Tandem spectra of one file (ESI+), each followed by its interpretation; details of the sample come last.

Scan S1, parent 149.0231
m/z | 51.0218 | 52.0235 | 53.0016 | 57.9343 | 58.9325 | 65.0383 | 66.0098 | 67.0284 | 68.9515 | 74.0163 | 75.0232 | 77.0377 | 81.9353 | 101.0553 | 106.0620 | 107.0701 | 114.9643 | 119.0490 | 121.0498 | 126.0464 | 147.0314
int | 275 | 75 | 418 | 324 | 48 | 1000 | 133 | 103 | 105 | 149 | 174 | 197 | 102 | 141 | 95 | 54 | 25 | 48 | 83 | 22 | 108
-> Ion formula C8H5O3+; adduct and structure open. This scan alone may not settle the call. It comes off at 784 s.
Annotated peaks: 53.0016 = C3HO+ (loss of C5H4O2); 65.0383 = C5H5+ (loss of C3O3); 66.0098 = C4H2O+•; 77.0377 = C6H5+ (loss of C2O3)

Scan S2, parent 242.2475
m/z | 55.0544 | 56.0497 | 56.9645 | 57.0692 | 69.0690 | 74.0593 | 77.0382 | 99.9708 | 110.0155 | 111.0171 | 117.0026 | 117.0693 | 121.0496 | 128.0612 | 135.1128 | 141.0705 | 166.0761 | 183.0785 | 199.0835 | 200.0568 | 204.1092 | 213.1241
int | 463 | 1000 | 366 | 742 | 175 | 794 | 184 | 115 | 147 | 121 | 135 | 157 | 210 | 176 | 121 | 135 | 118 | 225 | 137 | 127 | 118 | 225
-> C15H32NO+; most likely C15H31NO as [M+H]+. No structure assigned. It comes off at 802 s.

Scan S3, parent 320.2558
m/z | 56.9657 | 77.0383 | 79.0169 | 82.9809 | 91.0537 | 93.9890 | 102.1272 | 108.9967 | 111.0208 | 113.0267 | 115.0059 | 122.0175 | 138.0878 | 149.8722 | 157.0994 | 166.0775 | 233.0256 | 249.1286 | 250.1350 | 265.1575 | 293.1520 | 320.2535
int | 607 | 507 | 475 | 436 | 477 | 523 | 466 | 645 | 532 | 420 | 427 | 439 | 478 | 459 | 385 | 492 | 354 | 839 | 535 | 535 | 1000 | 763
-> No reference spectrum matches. No formula scored well. Fragments with one fitting formula: 102.1272 C6H16N+, 91.0537 C7H7+, 77.0383 C6H5+. Often a marker: 91.0537 (benzyl or tropylium); isomers are possible. It comes off at 805 s.

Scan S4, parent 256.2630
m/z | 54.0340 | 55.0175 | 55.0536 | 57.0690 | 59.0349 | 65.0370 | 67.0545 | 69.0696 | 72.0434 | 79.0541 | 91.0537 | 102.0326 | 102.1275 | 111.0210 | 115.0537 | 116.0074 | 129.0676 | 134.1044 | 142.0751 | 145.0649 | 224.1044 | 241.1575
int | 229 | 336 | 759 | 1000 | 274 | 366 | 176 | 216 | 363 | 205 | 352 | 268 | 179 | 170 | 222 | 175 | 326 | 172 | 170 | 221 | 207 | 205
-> Tentative composition C16H34NO+. It comes off at 857 s.

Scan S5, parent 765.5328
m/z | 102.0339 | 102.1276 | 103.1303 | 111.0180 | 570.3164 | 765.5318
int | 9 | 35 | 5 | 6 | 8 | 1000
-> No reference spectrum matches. No formula scored well. Fragments with one fitting formula: 102.1276 C6H16N+, 102.0339 C7H4N+. It comes off at 867 s.

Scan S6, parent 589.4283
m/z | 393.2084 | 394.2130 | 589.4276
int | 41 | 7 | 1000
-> C30H62NaO9+; most likely C30H62O9 as [M+Na]+. No structure assigned. It comes off at 886 s.
Annotated peaks: 393.2084 = C16H34NaO9+ (loss of C14H28); 589.4276 = C30H62NaO9+ (precursor)
Structure candidates for C30H62O9 [M+Na]+, most likely first: CCCCCCCCCCCCCCOCCOCCOCCOCCOCCOCCOCCOCCO: 41%; other: 59%

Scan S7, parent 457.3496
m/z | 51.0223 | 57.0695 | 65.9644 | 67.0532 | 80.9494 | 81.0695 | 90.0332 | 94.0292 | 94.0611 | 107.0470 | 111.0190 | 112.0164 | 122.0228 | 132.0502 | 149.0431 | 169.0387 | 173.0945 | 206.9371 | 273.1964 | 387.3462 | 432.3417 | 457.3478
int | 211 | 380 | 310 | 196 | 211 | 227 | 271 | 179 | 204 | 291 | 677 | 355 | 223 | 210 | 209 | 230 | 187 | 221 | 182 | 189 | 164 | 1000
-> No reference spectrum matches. No formula scored well. Fragments with one fitting formula: 111.0190 C4H3N2O2+, 94.0292 C5H4NO+, 90.0332 C6H4N+, 81.0695 C6H9+, 57.0695 C4H9+, 51.0223 C4H3+. It comes off at 902 s.

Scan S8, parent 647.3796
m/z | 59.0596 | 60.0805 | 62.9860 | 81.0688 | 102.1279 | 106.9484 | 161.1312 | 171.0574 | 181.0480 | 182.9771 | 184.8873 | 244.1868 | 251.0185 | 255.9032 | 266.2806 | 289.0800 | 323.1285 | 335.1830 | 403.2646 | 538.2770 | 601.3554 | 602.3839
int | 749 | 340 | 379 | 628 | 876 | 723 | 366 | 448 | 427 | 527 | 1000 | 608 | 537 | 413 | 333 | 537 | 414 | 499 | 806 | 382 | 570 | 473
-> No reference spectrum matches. No formula scored well. Fragments with one fitting formula: 102.1279 C6H16N+, 60.0805 C3H10N+, 59.0596 C2H7N2+. It comes off at 1096 s.

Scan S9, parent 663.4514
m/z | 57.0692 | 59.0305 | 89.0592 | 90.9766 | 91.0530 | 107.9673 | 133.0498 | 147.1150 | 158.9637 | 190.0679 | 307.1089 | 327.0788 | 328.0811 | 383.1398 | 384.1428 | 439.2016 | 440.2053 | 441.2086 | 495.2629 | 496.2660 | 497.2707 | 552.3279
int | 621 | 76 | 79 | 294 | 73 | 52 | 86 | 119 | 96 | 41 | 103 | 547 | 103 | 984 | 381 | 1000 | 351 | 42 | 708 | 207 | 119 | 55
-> [M+H]+ of C42H63O4P; probably Tris(2,4-di-tert-butylphenyl)phosphate, CC(C)(C)c1ccc(OP(=O)(Oc2ccc(C(C)(C)C)cc2C(C)(C)C)Oc2ccc(C(C)(C)C)cc2C(C)(C)C)c(C(C)(C)C)c1 or a near isomer. Class: Organic phosphoric acids and derivatives. It comes off at 1102 s.
Annotated peaks: 57.0692 = C4H9+; 307.1089 = C16H20O4P+; 383.1398 = C22H24O4P+; 439.2016 = C26H32O4P+
Structure candidates for C42H63O4P [M+H]+, most likely first: Tris(2,4-di-tert-butylphenyl)phosphate, CC(C)(C)c1ccc(OP(=O)(Oc2ccc(C(C)(C)C)cc2C(C)(C)C)Oc2ccc(C(C)(C)C)cc2C(C)(C)C)c(C(C)(C)C)c1: 39%; tris(3,5-ditert-butylphenyl) phosphate, CC(C)(C)c1cc(OP(=O)(Oc2cc(C(C)(C)C)cc(C(C)(C)C)c2)Oc2cc(C(C)(C)C)cc(C(C)(C)C)c2)cc(C(C)(C)C)c1: 3%; other: 58%

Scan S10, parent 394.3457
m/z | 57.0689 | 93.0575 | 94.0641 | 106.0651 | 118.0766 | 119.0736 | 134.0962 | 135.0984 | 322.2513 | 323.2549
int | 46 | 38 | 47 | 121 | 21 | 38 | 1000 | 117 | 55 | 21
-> [M+H]+ of C28H43N; best candidate, uncertain: DODPA, CC(C)(C)CC(C)(C)c1ccc(Nc2ccc(C(C)(C)CC(C)(C)C)cc2)cc1. Class: Benzene and substituted derivatives. This scan alone may not settle the call. It comes off at 1160 s.
Annotated peaks: 57.0689 = C4H9+; 106.0651 = C7H8N+; 134.0962 = C9H12N+; 322.2513 = C23H32N+ (loss of C5H12)
Structure candidates for C28H43N [M+H]+, most likely first: DODPA, CC(C)(C)CC(C)(C)c1ccc(Nc2ccc(C(C)(C)CC(C)(C)C)cc2)cc1: 65%; CCCCCC(C)(C)c1ccc(Nc2ccc(C(C)(C)CCCCC)cc2)cc1: 11%; CCC(C)(C)C(C)(C)c1ccc(Nc2ccc(C(C)(C)C(C)(C)CC)cc2)cc1: 4%; other: 20%

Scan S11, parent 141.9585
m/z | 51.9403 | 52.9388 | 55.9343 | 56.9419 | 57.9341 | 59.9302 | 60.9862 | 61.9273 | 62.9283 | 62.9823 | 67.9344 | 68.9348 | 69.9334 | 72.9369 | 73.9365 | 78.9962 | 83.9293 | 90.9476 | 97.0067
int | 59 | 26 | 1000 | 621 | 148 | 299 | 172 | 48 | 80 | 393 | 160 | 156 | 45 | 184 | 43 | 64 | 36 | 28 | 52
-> Reads as inorganic or metal-containing ion. It comes off at 1253 s.

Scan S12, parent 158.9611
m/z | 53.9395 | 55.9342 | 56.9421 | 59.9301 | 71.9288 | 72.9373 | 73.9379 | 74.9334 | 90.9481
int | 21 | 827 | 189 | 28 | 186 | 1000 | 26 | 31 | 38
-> Reads as inorganic or metal-containing ion. It comes off at 1259 s.

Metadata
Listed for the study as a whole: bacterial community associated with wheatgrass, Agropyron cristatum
Instrument: Agilent iFunnel 6550 Q-ToF LC/MS System
Study design: Time-course study of the metabolic stability of control and wheatgrass-associated mixed microbial cultures.
Preparation in this study: Agilent Eclipse C18 column (1.8 um, 2.1x50 mm), water/acetonitrile gradient with 0.1% formic acid, 2-98% in 18 min, 0.4 mL/min; Agilent 6550 Q-ToF, positive mode MS/MS.
Material: mixed microbial culture
Title: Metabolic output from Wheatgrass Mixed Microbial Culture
